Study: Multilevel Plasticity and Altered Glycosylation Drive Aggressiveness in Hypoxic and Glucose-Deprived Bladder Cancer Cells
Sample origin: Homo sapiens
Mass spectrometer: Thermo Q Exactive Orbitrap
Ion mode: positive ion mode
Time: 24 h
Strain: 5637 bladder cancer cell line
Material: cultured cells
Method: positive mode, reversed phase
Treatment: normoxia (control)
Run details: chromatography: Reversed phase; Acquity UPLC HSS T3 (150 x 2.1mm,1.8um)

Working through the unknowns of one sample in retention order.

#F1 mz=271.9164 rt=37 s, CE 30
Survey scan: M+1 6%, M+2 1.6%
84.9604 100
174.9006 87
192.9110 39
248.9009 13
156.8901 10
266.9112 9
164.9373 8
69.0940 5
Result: Likely inorganic or metal-containing ion.

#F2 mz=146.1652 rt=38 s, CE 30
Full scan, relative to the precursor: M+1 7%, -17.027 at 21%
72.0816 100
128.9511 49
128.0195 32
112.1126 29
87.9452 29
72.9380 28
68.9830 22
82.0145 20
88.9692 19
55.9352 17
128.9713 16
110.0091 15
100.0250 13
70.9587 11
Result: [M+H]+ of C7H19N3, probably spermidine, NCCCCNCCCN. Much of the strong signal is not assigned to this ion.

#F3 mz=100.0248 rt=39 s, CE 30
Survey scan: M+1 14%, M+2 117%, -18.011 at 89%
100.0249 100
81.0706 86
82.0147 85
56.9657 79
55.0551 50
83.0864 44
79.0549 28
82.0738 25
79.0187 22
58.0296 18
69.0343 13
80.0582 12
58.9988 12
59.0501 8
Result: Mass differences fit H2O to 82.0147.

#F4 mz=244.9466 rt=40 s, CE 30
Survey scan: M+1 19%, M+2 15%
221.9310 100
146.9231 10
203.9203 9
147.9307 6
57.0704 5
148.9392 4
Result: Likely inorganic or metal-containing ion.

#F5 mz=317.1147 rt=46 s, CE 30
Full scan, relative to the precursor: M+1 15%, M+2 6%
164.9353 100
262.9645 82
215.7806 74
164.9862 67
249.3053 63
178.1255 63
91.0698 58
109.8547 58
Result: The ion is C16H22KO4+. This ion alone may not settle the call. Much of the strong signal is not assigned to this ion.

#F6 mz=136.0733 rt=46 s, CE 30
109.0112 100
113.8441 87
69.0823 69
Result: Best ion formula, uncertain: C6H11NNaO+. This ion alone may not settle the call. The spectrum may be mixed.

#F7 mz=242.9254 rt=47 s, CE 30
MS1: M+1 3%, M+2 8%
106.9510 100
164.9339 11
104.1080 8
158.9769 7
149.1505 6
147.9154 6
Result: Likely inorganic or metal-containing ion.

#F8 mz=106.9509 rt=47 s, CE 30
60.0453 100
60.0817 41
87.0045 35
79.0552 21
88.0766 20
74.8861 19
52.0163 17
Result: Not annotated.

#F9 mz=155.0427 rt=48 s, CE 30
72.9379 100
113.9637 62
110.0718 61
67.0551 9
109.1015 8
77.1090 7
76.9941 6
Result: No confident match or formula. The spectrum may be mixed.

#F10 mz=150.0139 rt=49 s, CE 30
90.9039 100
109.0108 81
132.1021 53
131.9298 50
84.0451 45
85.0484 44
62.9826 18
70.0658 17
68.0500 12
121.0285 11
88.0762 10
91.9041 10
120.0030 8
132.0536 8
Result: No annotation. The spectrum may be mixed.

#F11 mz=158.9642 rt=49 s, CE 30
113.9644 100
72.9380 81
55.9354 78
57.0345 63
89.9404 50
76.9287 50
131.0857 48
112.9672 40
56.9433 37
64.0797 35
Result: Likely inorganic or metal-containing ion. The spectrum may be mixed.

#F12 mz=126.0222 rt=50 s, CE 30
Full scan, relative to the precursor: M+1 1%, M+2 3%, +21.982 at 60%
126.0222 100 C2H8NO3S+ precursor
108.0120 95 C2H6NO2S+ loss of H2O
84.9604 90
99.0269 7
81.0708 7
79.0550 7
55.0551 6
85.0654 5
67.0552 5
69.9299 3
Result: [M+H]+ of C2H7NO3S, probably Taurine, NCCS(=O)(=O)O. Likely class: Organic sulfonic acids and derivatives.
Ranked candidates for C2H7NO3S [M+H]+: Taurine, NCCS(=O)(=O)O 0.89 | not listed 0.11

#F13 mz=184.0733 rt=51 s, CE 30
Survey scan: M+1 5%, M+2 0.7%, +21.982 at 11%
86.0972 100 C5H12N+ loss of C2H3KO2
125.0002 82 C4H6KO2+ loss of C3H9N
184.0737 75 C7H15KNO2+ precursor
60.0817 17 C3H10N+
98.9849 11 C2H4KO2+ loss of C5H11N
71.0737 8
104.1079 2
164.9315 2
166.0639 2
87.1005 2
117.1436 1
57.0691 1
54.9387 1
Result: Ion C7H15KNO2+, likely [M+K]+ of C7H15NO2; structure open. This ion alone may not settle the call.

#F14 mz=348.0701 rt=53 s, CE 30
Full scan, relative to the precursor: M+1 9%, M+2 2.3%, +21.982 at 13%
136.0619 100
97.0290 10 C5H5O2+
137.0462 5 C5H5N4O+
137.0662 2
348.0703 2 C10H15N5O7P+ precursor
Result: [M+H]+ of C10H14N5O7P, probably adenosine 5'-monophosphate, Nc1ncnc2c1ncn2C1OC(COP(=O)(O)O)C(O)C1O.
Ranked candidates for C10H14N5O7P [M+H]+: adenosine 5'-monophosphate, Nc1ncnc2c1ncn2C1OC(COP(=O)(O)O)C(O)C1O 0.79 | 2'-Adenylic acid, Nc1ncnc2c1ncn2C1OC(CO)C(O)C1OP(=O)(O)O 0.05 | 3'-AMP, Nc1ncnc2c1ncn2C1OC(CO)C(OP(=O)(O)O)C1O 0.04 | 7-(5-O-phosphono-ribofuranosyl)-7H-purin-2-amine, N=c1nc2ncn(C3OC(COP(=O)(O)O)C(O)C3O)c2c[nH]1 0.03 | not listed 0.09

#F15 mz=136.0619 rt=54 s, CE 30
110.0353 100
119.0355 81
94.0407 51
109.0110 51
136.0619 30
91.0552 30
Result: The ion is C5H6N5+. May be an in-source fragment. The spectrum may be mixed.

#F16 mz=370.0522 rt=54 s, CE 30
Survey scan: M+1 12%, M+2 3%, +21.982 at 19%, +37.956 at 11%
120.9663 100
158.0440 83
119.0111 70 C5H4NaO2+
136.0620 37
97.0289 35 C5H5O2+
164.9318 27
269.7263 20
301.9581 20
164.9788 17
Result: Tentatively adenosine 5'-monophosphate, Nc1ncnc2c1ncn2C1OC(COP(=O)(O)O)C(O)C1O (C10H14N5O7P, [M+Na]+). Likely class: Purine nucleotides.
Ranked candidates for C10H14N5O7P [M+Na]+: adenosine 5'-monophosphate, Nc1ncnc2c1ncn2C1OC(COP(=O)(O)O)C(O)C1O 0.66 | 3'-AMP, Nc1ncnc2c1ncn2C1OC(CO)C(OP(=O)(O)O)C1O 0.03 | not listed 0.31

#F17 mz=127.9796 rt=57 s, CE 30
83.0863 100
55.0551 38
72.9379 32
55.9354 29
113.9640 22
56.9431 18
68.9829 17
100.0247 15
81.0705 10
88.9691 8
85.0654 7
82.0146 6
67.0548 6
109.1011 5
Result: Not annotated. The spectrum may be mixed.

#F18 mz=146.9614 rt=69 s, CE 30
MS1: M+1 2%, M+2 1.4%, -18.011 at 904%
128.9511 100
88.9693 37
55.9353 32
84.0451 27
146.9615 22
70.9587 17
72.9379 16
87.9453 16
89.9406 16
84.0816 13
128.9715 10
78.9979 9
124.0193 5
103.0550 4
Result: Likely inorganic or metal-containing ion.

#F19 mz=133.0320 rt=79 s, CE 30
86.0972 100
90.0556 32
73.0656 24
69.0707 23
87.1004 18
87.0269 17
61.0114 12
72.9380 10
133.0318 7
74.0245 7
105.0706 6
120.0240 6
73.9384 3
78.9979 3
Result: Low-mass fragments fit 73.0656 C4H9O+, 69.0707 C5H9+. The spectrum may be mixed.

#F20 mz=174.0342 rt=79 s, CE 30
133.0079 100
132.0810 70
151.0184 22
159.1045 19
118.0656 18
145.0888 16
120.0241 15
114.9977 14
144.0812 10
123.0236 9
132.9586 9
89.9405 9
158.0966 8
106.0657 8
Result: No annotation. The spectrum may be mixed.

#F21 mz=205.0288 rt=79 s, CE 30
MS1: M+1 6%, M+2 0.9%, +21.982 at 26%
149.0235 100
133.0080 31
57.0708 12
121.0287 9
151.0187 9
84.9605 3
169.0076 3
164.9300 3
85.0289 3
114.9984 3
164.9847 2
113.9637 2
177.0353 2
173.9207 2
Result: Probably not a sample metabolite as such: calcium adduct ion, CaC8H9N2O2+.

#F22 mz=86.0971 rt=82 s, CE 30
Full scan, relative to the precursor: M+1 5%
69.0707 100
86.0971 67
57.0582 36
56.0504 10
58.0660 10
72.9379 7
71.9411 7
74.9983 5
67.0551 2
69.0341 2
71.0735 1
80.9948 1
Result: Mass differences fit NH3 to 69.0707, C2H4 to 58.0660. Low-mass fragments fit 69.0707 C5H9+, 58.0660 C3H8N+, 56.0504 C3H6N+.

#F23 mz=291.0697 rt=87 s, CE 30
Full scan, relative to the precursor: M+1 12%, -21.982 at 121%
159.0279 100 C5H4N4NaO+
164.9341 4
246.0020 3
132.8937 2
82.0462 2
Result: [M+Na]+ of C10H12N4O5, probably Inosine, O=c1nc[nH]c2c1ncn2C1OC(CO)C(O)C1O. Likely class: Purine nucleosides. This ion alone may not settle the call.

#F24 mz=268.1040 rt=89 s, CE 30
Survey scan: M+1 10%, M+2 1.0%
136.0620 100 C5H6N5+ protonated adenine
137.0460 17 C5H5N4O+
268.1041 2 C10H14N5O4+ precursor
Result: [M+H]+ of C10H13N5O4, probably Adenosine, Nc1ncnc2c1ncn2C1OC(CO)C(O)C1O. Likely class: Purine nucleosides.
Ranked candidates for C10H13N5O4 [M+H]+: Adenosine, Nc1ncnc2c1ncn2C1OC(CO)C(O)C1O 0.78 | not listed 0.22

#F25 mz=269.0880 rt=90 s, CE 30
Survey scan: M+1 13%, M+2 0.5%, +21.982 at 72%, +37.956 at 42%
137.0460 100 C5H5N4O+
136.0619 69 C4H10NO4+
Result: Tentatively Inosine, O=c1nc[nH]c2c1ncn2C1OC(CO)C(O)C1O (C10H12N4O5, [M+H]+). Likely class: Purine nucleosides.
Ranked candidates for C10H12N4O5 [M+H]+: Inosine, O=c1nc[nH]c2c1ncn2C1OC(CO)C(O)C1O 0.68 | Allopurinol riboside, OCC1OC(n2ncc3c(O)ncnc32)C(O)C1O 0.15 | not listed 0.17

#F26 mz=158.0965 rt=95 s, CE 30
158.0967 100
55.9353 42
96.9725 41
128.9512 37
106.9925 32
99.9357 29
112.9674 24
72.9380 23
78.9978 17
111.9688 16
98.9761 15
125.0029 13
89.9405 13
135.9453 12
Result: Likely inorganic or metal-containing ion. This scan alone may not settle the call. The spectrum may be mixed.

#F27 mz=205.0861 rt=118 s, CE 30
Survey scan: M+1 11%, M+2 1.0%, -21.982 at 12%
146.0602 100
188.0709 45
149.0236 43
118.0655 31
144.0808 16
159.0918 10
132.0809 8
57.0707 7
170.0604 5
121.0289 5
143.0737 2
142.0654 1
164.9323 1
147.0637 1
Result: The ion is C12H13O3+. This scan alone may not settle the call. Much of the strong signal is not assigned to this ion.

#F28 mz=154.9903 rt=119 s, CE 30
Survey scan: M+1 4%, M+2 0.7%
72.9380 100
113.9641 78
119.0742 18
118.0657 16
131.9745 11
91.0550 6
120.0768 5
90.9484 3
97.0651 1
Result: Likely inorganic or metal-containing ion.

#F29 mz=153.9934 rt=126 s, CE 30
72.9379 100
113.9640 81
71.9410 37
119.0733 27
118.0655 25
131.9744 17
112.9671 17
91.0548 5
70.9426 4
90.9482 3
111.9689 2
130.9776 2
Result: Likely inorganic or metal-containing ion. The spectrum may be mixed.
